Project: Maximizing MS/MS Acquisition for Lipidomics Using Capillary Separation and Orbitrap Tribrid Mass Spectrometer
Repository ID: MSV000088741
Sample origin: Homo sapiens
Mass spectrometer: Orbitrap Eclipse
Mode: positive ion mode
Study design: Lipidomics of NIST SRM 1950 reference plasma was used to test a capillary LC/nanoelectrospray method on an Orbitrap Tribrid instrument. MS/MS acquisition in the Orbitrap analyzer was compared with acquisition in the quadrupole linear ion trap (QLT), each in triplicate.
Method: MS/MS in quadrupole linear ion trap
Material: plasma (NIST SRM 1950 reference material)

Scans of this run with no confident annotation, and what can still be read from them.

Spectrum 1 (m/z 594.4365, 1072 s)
strong (>30%): 184.0871 [C13H12O+•]
medium (5-30%): 576.4020 [C34H56O7+•] 148.9821 340.1530 559.5530 104.0091 209.0510 453.4700 464.4060 166.9390 538.2781 463.9540 548.2780 195.0140
-> Best ion formula, uncertain: C34H60NO7+. Estimated probability 0.57.

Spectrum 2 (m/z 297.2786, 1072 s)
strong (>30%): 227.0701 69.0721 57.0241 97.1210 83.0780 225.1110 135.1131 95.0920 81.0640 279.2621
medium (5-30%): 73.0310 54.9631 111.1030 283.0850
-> Best ion formula, uncertain: C19H37O2+. Much of the strong signal is not assigned to this ion.

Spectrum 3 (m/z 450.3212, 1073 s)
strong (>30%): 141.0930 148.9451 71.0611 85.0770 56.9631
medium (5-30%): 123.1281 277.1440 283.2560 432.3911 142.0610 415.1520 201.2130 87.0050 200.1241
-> Best ion formula, uncertain: C26H44NO5+.

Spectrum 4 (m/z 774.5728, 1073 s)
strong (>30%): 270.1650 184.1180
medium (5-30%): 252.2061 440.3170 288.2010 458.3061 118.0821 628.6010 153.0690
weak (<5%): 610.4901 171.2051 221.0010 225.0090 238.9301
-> Best ion formula, uncertain: C42H80NO11+. This ion alone may not settle the call. Much of the strong signal is not assigned to this ion.

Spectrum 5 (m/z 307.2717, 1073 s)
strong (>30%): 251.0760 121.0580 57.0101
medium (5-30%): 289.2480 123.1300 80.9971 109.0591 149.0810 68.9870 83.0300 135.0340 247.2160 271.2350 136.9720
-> Best ion formula, uncertain: C17H36N2NaO+. This ion alone may not settle the call. Much of the strong signal is not assigned to this ion.

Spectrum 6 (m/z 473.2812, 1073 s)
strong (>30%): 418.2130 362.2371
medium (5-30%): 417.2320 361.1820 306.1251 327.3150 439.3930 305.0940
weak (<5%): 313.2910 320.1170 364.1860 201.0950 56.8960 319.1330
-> The ion is C28H42O4P+. A better scan would help confirm this. Much of the strong signal is not assigned to this ion.

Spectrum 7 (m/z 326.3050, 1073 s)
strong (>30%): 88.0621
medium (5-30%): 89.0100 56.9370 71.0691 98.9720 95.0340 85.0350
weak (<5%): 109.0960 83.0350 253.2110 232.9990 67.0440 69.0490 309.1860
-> Best ion formula, uncertain: C20H40NO2+. Much of the strong signal is not assigned to this ion.

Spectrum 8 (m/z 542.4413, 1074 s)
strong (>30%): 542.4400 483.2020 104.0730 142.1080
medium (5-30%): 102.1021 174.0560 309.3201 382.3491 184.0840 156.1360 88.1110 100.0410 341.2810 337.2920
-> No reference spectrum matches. Formula: undetermined.

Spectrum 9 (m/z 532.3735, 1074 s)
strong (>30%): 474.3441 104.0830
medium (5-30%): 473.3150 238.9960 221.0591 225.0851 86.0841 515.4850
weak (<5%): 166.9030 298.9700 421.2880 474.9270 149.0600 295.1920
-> C26H56NNaO6P+; most likely C26H56NO6P as [M+Na]+. No structure assigned. A better scan would help confirm this. Estimated probability 0.75.

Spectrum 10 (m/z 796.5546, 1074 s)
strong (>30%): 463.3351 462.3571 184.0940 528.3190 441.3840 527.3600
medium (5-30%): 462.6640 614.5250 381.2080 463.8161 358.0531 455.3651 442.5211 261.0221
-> The ion is C42H79NNaO11+. A better scan would help confirm this.

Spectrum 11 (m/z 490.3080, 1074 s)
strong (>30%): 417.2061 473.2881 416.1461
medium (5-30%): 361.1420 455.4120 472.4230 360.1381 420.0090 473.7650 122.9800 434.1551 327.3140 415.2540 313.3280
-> Best ion formula, uncertain: C28H45NO4P+. This ion alone may not settle the call.

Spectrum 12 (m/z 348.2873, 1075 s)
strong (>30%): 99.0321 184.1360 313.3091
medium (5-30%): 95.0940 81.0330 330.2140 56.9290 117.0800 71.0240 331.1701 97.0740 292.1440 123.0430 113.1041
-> Best ion formula, uncertain: C20H39NNaO2+. This ion alone may not settle the call.

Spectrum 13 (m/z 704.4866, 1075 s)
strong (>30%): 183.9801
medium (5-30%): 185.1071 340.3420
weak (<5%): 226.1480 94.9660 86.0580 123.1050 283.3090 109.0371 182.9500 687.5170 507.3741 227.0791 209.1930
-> Best ion formula, uncertain: C37H71NO9P+. A better scan would help confirm this.

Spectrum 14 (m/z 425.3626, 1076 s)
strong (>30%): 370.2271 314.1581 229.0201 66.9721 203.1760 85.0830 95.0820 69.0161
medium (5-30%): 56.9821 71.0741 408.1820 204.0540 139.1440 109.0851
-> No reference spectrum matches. Formula: undetermined.

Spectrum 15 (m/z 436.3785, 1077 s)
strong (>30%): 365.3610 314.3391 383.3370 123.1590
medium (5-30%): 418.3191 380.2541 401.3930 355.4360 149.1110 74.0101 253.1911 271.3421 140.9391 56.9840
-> Best ion formula, uncertain: C27H50NO3+.

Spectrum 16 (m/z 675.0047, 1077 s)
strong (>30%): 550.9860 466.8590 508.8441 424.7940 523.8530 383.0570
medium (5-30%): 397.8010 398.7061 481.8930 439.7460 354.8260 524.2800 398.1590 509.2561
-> Reads as inorganic or metal-containing ion. Estimated probability 0.65.

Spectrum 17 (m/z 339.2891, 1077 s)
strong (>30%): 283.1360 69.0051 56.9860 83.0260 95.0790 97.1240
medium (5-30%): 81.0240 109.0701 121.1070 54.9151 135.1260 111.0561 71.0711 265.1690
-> The ion is C21H39O3+. A better scan would help confirm this. Much of the strong signal is not assigned to this ion.

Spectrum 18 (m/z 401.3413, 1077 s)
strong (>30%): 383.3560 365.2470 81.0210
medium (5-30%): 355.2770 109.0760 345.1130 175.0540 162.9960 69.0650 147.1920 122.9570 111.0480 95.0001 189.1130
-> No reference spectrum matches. Formula: undetermined.

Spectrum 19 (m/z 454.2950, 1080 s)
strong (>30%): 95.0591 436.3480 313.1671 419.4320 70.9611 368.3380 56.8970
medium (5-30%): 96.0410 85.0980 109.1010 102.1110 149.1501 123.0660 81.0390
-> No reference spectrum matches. Formula: undetermined.

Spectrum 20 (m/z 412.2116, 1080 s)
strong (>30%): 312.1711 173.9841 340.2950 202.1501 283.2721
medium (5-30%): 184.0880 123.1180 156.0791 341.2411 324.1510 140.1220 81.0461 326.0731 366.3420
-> Best ion formula, uncertain: C24H30NO5+. Much of the strong signal is not assigned to this ion.

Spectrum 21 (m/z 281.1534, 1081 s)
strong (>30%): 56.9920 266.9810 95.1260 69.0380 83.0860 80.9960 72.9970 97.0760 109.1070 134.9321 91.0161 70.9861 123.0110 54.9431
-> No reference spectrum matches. Formula: undetermined.

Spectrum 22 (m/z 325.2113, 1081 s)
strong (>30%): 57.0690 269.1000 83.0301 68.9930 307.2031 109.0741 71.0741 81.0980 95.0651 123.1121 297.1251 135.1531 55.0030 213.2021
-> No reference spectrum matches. Formula: undetermined.

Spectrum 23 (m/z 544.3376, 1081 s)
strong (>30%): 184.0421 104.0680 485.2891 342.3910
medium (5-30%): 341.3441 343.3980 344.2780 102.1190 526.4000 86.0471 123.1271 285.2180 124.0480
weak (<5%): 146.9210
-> The ion is C26H52NNaO7P+. This ion alone may not settle the call.

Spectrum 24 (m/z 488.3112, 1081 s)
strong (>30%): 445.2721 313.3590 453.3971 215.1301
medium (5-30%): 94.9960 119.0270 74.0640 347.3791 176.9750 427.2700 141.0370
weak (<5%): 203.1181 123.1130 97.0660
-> Best ion formula, uncertain: C23H48NNaO6P+.

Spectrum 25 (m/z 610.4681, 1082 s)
strong (>30%): 366.2990 [C22H40NO3+] 610.4681 [C35H64NO7+ precursor] 355.1130
medium (5-30%): 123.1520 309.2540 299.0870 239.0400 285.0010 392.3960 557.4230
weak (<5%): 326.2910 366.9441 73.0480 221.1910
-> Best ion formula, uncertain: C35H64NO7+. Estimated probability 0.56.

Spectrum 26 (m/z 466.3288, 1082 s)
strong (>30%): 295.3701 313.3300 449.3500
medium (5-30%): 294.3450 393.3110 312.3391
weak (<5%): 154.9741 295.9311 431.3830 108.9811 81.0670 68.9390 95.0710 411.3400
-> Best ion formula, uncertain: C23H49NO6P+. A better scan would help confirm this. Much of the strong signal is not assigned to this ion.

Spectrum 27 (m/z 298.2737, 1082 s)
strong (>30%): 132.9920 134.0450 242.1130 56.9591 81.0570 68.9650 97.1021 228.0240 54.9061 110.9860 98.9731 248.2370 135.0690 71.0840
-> Best ion formula, uncertain: C18H36NO2+. Much of the strong signal is not assigned to this ion.

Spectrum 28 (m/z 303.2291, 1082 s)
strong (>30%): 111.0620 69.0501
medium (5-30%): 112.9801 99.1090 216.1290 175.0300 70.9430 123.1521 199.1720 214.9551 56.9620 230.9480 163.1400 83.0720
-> Best ion formula, uncertain: C18H32NaO2+. This ion alone may not settle the call. Much of the strong signal is not assigned to this ion.

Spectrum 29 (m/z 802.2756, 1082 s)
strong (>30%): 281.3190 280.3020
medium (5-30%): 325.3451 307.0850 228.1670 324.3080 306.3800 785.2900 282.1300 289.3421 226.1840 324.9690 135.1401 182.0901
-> Best ion formula, uncertain: C35H48NO20+.
